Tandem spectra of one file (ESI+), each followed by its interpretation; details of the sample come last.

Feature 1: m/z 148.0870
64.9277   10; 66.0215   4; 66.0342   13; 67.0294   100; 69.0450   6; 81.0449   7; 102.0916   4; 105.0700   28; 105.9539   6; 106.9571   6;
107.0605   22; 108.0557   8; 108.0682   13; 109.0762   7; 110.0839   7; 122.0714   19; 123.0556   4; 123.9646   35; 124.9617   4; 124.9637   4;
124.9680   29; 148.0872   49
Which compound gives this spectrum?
Best ion formula, uncertain: C8H10N3+. A better scan would help confirm this. Retention time: 8.3 min.
Annotated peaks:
m/z 66.0342 C4H4N+
m/z 67.0294 C3H3N2+
m/z 69.0450 C3H5N2+
m/z 81.0449 C4H5N2+
m/z 107.0605 C6H7N2+
m/z 108.0557 C5H6N3+
m/z 108.0682 C6H8N2+•
m/z 109.0762 C6H9N2+
m/z 122.0714 C6H8N3+
m/z 148.0872 precursor

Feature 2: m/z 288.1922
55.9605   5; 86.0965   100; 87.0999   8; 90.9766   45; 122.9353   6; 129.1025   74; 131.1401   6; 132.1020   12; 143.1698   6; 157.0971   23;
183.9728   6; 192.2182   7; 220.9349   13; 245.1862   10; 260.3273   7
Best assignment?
Precursor loses HNCO to 245.1862. Small ions: 157.0971 C7H13N2O2+, 132.1020 C6H14NO2+, 129.1025 C6H13N2O+, 86.0965 C5H12N+. Formula: undetermined. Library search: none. Retention time: 3.1 min.

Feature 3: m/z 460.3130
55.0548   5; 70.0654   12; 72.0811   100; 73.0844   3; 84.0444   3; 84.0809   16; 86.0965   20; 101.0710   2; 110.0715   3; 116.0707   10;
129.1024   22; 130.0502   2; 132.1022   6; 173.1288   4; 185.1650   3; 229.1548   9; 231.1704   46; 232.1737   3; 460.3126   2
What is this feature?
Best ion formula, uncertain: C21H42N5O6+. This spectrum alone may not be enough to confirm it. Retention time: 1.0 min.
Annotated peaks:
m/z 55.0548 C4H7+
m/z 70.0654 C4H8N+
m/z 72.0811 C4H10N+
m/z 84.0809 C5H10N+
m/z 86.0965 C5H12N+
m/z 116.0707 C5H10NO2+
m/z 129.1024 C6H13N2O+
m/z 132.1022 C6H14NO2+
m/z 173.1288 C8H17N2O2+
m/z 229.1548 C11H21N2O3+
m/z 231.1704 C11H23N2O3+
m/z 460.3126 precursor

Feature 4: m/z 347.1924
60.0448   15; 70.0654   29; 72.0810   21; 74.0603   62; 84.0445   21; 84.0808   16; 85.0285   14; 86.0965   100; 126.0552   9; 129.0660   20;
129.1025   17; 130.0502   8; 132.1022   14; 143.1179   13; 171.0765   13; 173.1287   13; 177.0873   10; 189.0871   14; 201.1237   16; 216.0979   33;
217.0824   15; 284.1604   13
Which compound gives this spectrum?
Likely formula C14H26N4O6 ([M+H]+, ion C14H27N4O6+). Retention time: 0.8 min.
Annotated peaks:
m/z 60.0448 C2H6NO+
m/z 70.0654 C4H8N+
m/z 72.0810 C4H10N+
m/z 74.0603 C3H8NO+
m/z 84.0445 C4H6NO+
m/z 84.0808 C5H10N+
m/z 85.0285 C4H5O2+
m/z 86.0965 C5H12N+
m/z 126.0552 C6H8NO2+
m/z 129.0660 C5H9N2O2+
m/z 129.1025 C6H13N2O+
m/z 130.0502 C5H8NO3+
m/z 132.1022 C6H14NO2+
m/z 143.1179 C7H15N2O+
m/z 171.0765 C7H11N2O3+
m/z 173.1287 C8H17N2O2+
m/z 177.0873 C6H13N2O4+
m/z 189.0871 C7H13N2O4+
m/z 201.1237 C9H17N2O3+
m/z 216.0979 C8H14N3O4+
m/z 217.0824 C8H13N2O5+
m/z 284.1604 C13H22N3O4+

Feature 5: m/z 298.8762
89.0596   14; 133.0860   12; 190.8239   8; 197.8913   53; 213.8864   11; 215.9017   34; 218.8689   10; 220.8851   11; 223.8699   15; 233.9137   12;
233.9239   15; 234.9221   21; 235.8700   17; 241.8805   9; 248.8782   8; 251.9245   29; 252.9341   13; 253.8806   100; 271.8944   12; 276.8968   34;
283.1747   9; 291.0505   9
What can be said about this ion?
Reads as inorganic or metal-containing ion. Retention time: 8.5 min.

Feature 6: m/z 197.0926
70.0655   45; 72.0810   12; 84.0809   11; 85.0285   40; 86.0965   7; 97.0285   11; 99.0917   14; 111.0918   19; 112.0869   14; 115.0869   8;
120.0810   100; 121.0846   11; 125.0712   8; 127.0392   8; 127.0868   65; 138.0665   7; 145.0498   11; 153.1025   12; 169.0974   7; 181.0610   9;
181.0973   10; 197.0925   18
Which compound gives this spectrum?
Best ion formula, uncertain: C9H13N2O3+. Another ion of the same compound would help confirm this. Retention time: 0.6 min.
Annotated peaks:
m/z 70.0655 C4H8N+
m/z 72.0810 C4H10N+
m/z 84.0809 C5H10N+
m/z 85.0285 C4H5O2+
m/z 97.0285 C5H5O2+
m/z 99.0917 C5H11N2+
m/z 111.0918 C6H11N2+
m/z 115.0869 C5H11N2O+
m/z 120.0810 C8H10N+
m/z 125.0712 C6H9N2O+
m/z 127.0392 C6H7O3+
m/z 127.0868 C6H11N2O+
m/z 153.1025 C8H13N2O+
m/z 169.0974 C8H13N2O2+
m/z 181.0610 C8H9N2O3+
m/z 197.0925 precursor

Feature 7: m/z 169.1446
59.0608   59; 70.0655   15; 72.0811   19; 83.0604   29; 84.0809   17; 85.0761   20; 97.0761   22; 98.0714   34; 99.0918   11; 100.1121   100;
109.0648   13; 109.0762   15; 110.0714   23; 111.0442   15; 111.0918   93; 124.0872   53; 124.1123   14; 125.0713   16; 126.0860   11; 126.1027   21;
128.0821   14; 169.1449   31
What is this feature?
Likely formula C8H16N4 ([M+H]+, ion C8H17N4+). Retention time: 7.2 min.
Annotated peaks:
m/z 59.0608 C2H7N2+
m/z 70.0655 C4H8N+
m/z 72.0811 C4H10N+
m/z 83.0604 C4H7N2+
m/z 84.0809 C5H10N+
m/z 85.0761 C4H9N2+
m/z 97.0761 C5H9N2+
m/z 98.0714 C4H8N3+
m/z 99.0918 C5H11N2+
m/z 100.1121 C6H14N+
m/z 109.0762 C6H9N2+
m/z 110.0714 C5H8N3+
m/z 111.0918 C6H11N2+
m/z 124.0872 C6H10N3+
m/z 126.1027 C6H12N3+
m/z 169.1449 precursor

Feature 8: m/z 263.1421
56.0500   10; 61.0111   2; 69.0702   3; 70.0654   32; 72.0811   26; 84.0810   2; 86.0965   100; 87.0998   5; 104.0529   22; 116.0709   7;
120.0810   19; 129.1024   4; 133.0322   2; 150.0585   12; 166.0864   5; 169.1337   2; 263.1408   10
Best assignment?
Likely formula C11H22N2O3S ([M+H]+, ion C11H23N2O3S+). Class: Carboxylic acids and derivatives. Retention time: 2.5 min.
Chance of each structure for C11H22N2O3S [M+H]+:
Leu-met, CSCCC(NC(=O)C(N)CC(C)C)C(=O)O: 17%
H-Ile-Met-OH, CCC(C)C(N)C(=O)NC(CCSC)C(=O)O: 7%
something else: 76%
Annotated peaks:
m/z 56.0500 C3H6N+
m/z 70.0654 C4H8N+
m/z 72.0811 C4H10N+
m/z 86.0965 C5H12N+
m/z 104.0529 C4H10NS+
m/z 116.0709 C5H10NO2+
m/z 120.0810 C8H10N+
m/z 150.0585 C5H12NO2S+
m/z 166.0864 C9H12NO2+
m/z 263.1408 precursor

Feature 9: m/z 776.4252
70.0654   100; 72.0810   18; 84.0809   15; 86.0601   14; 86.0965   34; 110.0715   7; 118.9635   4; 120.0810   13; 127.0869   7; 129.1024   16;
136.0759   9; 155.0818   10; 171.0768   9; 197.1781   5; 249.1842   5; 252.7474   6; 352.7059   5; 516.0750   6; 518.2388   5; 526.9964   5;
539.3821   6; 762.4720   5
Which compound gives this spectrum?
Small ions: 171.0768 C7H11N2O3+, 155.0818 C7H11N2O2+, 136.0759 C8H10NO+, 129.1024 C6H13N2O+, 127.0869 C6H11N2O+, 120.0810 C8H10N+, 110.0715 C5H8N3+, 86.0965 C5H12N+, 86.0601 C4H8NO+, 84.0809 C5H10N+, 72.0810 C4H10N+, 70.0654 C4H8N+. Formula: undetermined. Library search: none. Retention time: 2.9 min.

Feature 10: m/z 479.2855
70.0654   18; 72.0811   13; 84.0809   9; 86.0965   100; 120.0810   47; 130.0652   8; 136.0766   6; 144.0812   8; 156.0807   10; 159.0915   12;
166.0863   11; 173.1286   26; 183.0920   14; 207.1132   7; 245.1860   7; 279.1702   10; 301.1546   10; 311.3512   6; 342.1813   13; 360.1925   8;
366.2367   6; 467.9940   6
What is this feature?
Likely formula C24H38N4O6 ([M+H]+, ion C24H39N4O6+). Class: Polypeptides. Retention time: 3.1 min.
Annotated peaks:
m/z 70.0654 C4H8N+
m/z 72.0811 C4H10N+
m/z 84.0809 C5H10N+
m/z 86.0965 C5H12N+
m/z 120.0810 C8H10N+
m/z 130.0652 C9H8N+
m/z 136.0766 C8H10NO+
m/z 144.0812 C10H10N+
m/z 156.0807 C11H10N+
m/z 159.0915 C10H11N2+
m/z 166.0863 C9H12NO2+
m/z 173.1286 C8H17N2O2+
m/z 183.0920 C12H11N2+
m/z 207.1132 C11H15N2O2+
m/z 245.1860 C12H25N2O3+
m/z 279.1702 C15H23N2O3+
m/z 301.1546 C17H21N2O3+
m/z 360.1925 C19H26N3O4+

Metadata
Sample origin: Prevotella stercorea
Mass spectrometer: Q Exactive
Preparation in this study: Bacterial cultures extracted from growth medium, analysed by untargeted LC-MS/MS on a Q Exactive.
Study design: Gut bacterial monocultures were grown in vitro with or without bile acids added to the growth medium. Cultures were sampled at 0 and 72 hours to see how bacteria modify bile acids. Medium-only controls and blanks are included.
Run details: treatment: no bile acids (control); time: 0 h; strain: G000235885 | Leyella stercorea DSM 18206; material: bacterial culture
Title: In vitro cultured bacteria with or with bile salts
